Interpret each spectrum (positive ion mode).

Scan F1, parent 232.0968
216.1016|384 / 216.0655|95 (C12H10NO3+) / 191.1416|82
188.1071|244 (C12H14NO+) / 188.0707|91 (C11H10NO2+) / 186.0947|413
175.1230|118 / 167.1178|99 / 149.1073|275
146.0600|331 (C9H8NO+) / 124.0251|83 / 111.0807|1000 (C7H11O+)
106.9987|222 / 105.0703|87 (C8H9+)
Interpretation: Ion formula probably C13H14NO3+. tR 9.3 min.

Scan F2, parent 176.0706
160.0755|738 / 150.0906|160 / 150.0372|121
136.0755|278 / 132.0809|650 (C9H10N+) / 132.0718|973
132.0446|165 (C8H6NO+) / 131.0686|284 / 130.0652|1000 (C9H8N+)
122.1046|128 / 122.0603|111 (C7H8NO+) / 119.0493|109 (C8H7O+)
117.0575|243 (C8H7N+•) / 91.0547|105 (C7H7+)
Interpretation: Ion C10H10NO2+, likely [M+H]+ of C10H9NO2; structure open. tR 9.3 min.

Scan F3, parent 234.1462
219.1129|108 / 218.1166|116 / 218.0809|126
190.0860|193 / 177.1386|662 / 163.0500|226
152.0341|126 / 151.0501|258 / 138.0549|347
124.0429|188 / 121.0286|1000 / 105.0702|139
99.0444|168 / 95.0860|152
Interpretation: Ion formula C12H21NNaO2+; adduct and structure open. This ion alone may not settle the call. tR 9.3 min.

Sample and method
Species: Streptomyces scabies
Mass spectrometer: Q Exactive
Medium: MYM
Extract: methanol
Genotype: wild type
Data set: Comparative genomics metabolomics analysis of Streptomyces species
